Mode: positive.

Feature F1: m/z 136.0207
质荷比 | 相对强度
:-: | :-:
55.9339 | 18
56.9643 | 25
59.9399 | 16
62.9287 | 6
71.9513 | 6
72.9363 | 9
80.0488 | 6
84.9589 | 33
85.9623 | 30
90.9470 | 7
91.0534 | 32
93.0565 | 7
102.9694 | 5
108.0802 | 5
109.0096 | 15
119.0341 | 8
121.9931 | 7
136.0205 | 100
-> Ion formula probably C7H6NS+. This spectrum alone may not be enough to confirm it. Elutes at 18.2 min.

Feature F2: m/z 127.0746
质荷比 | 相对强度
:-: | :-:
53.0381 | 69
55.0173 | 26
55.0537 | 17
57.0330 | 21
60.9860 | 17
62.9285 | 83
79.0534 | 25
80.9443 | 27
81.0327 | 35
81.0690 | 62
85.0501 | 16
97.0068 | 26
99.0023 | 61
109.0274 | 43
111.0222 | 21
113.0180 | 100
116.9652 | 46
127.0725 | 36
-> C7H11O2+; most likely C7H10O2 as [M+H]+. No structure assigned. Elutes at 18.2 min.

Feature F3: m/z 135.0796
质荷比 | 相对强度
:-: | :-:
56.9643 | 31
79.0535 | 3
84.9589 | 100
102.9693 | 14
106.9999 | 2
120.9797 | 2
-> Ion formula probably C9H11O+. This spectrum alone may not be enough to confirm it. Much of the strong signal is not assigned to this ion. Elutes at 18.2 min.

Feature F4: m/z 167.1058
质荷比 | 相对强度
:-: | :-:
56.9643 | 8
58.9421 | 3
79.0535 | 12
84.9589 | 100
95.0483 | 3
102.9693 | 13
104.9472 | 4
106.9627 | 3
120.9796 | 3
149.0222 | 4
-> C10H15O2+; most likely C10H14O2 as [M+H]+. No structure assigned. Much of the strong signal is not assigned to this ion. Elutes at 18.3 min.

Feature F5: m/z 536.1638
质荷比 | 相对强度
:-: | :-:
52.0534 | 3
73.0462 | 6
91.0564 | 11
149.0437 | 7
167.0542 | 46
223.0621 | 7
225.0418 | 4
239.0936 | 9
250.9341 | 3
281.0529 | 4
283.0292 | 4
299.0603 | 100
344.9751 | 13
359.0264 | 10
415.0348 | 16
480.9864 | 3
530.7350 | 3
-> Reads as siloxane background ion. Elutes at 18.3 min.

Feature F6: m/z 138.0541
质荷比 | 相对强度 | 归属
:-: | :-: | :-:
55.9338 | 12 | 
56.9643 | 23 | 
65.0380 | 19 | C5H5+ (C2H3NO2 lost)
69.9823 | 19 | 
71.9512 | 29 | 
82.0643 | 16 | C5H8N+ (C2O2 lost)
87.9927 | 30 | 
92.0487 | 19 | C6H6N+ (CH2O2 lost)
94.0279 | 41 | C5H4NO+ (C2H4O lost)
94.0643 | 14 | C6H8N+ (CO2 lost)
96.0435 | 23 | C5H6NO+ (C2H2O lost)
101.9490 | 100 | 
106.0034 | 41 | 
110.0592 | 39 | C6H8NO+ (CO lost)
119.9595 | 39 | 
120.0194 | 12 | C7H4O2+•
120.0434 | 21 | C7H6NO+ (H2O lost)
138.0539 | 79 | C7H8NO2+ (precursor)
-> Ion formula C7H8NO2+; adduct and structure open. Elutes at 18.4 min.

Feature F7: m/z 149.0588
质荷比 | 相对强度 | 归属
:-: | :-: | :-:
56.9643 | 24 | 
65.0380 | 86 | C5H5+ (C4H4O2 lost)
79.0535 | 3 | 
84.9589 | 100 | 
91.0536 | 2 | 
93.0327 | 14 | C6H5O+ (C3H4O lost)
93.0691 | 4 | 
95.0484 | 2 | 
102.9693 | 13 | 
111.0431 | 16 | C6H7O2+ (C3H2 lost)
120.9797 | 2 | 
121.0275 | 54 | C7H5O2+ (C2H4 lost)
121.0386 | 24 | 
149.0586 | 3 | C9H9O2+ (precursor)
-> Ion formula probably C9H9O2+. Elutes at 18.4 min.
Chance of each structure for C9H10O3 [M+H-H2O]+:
  4-ethoxybenzoic acid, CCOc1ccc(C(=O)O)cc1: 13%
  Ethyl salicylate, CCOC(=O)c1ccccc1O: 5%
  2-Ethoxybenzoic acid, CCOc1ccccc1C(=O)O: 4%
  something else: 78%

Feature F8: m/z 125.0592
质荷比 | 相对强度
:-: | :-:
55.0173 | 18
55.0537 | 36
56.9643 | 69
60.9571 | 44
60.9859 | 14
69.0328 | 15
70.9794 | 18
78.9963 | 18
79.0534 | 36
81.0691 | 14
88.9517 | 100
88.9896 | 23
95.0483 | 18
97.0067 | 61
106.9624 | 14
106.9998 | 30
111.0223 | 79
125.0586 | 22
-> Ion formula probably C7H9O2+. This ion alone may not settle the call. Much of the strong signal is not assigned to this ion. Elutes at 18.5 min.

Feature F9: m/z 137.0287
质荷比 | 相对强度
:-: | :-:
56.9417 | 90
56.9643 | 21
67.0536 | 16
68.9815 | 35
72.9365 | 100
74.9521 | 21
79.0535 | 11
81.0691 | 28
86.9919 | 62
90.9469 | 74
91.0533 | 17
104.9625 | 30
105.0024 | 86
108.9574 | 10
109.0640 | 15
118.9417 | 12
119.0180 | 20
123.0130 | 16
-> Losses from the precursor: H2O to 119.0180, CH4O to 105.0024. Low-mass fragments fit 91.0533 C7H7+. Possible markers: 91.0533 (benzyl or tropylium). Formula: undetermined. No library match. Elutes at 18.5 min.

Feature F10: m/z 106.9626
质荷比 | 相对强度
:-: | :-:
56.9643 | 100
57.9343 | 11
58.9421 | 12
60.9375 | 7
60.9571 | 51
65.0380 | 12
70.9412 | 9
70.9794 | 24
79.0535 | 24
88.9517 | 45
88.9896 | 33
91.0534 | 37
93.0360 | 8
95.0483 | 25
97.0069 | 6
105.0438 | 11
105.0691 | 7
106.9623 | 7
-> Losses from the precursor: H2O to 88.9517, CH2O2 to 60.9571. Formula: undetermined. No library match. Elutes at 18.5 min.

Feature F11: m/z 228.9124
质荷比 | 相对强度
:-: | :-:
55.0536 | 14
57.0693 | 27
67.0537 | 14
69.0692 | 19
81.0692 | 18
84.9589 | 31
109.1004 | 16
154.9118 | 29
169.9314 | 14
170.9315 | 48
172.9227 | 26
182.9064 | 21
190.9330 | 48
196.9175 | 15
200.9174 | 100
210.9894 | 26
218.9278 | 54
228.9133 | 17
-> Reads as inorganic or metal-containing ion. Elutes at 18.6 min.

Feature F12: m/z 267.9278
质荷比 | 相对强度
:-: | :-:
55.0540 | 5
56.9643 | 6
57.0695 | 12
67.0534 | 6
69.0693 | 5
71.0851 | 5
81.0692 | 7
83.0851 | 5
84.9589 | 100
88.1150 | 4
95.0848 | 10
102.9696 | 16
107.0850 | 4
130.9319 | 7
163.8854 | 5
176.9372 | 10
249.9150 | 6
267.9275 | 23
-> Reads as inorganic or metal-containing ion. Elutes at 18.6 min.

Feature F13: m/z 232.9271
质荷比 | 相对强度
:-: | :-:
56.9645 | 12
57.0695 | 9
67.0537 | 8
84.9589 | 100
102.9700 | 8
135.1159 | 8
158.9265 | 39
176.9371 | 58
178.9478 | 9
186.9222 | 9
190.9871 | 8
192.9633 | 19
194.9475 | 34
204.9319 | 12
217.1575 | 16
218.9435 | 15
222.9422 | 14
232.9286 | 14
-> Reads as inorganic or metal-containing ion. Elutes at 18.7 min.

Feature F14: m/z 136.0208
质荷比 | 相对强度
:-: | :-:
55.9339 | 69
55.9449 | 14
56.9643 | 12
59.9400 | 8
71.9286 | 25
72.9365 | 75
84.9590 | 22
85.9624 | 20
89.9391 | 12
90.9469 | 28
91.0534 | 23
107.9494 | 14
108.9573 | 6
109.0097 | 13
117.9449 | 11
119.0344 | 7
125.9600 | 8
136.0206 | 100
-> Reads as inorganic or metal-containing ion. Elutes at 18.8 min.

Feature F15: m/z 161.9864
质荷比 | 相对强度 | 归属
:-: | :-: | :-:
53.9386 | 34 | 
58.9419 | 5 | 
73.0130 | 5 | 
84.9590 | 21 | CH3Cl2+ (C5H3N lost)
88.9521 | 5 | 
89.9595 | 6 | 
91.0538 | 5 | 
92.0568 | 4 | 
106.0648 | 5 | 
106.0723 | 8 | 
116.9709 | 16 | 
117.9542 | 5 | 
117.9790 | 6 | 
119.9614 | 6 | 
127.0173 | 100 | C6H6ClN+•
133.9769 | 5 | 
147.9563 | 5 | 
161.9860 | 50 | C6H6Cl2N+ (precursor)
-> [M+H]+ of C6H5Cl2N, probably 3,4-dichloroaniline, Nc1ccc(Cl)c(Cl)c1. Class: Benzene and substituted derivatives. Elutes at 18.8 min.
Chance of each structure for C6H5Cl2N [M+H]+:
  3,4-dichloroaniline, Nc1ccc(Cl)c(Cl)c1: 70%
  2,5-Dichloroaniline, Nc1cc(Cl)ccc1Cl: 3%
  3,5-Dichloroaniline, Nc1cc(Cl)cc(Cl)c1: 3%
  something else: 24%

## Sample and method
Acquired on: Orbitrap Fusion Lumos
Study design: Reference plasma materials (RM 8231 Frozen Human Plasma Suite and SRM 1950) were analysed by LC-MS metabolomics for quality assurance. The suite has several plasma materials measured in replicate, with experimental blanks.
Method: C18 HSS T3, positive mode
Run type: blank
Study: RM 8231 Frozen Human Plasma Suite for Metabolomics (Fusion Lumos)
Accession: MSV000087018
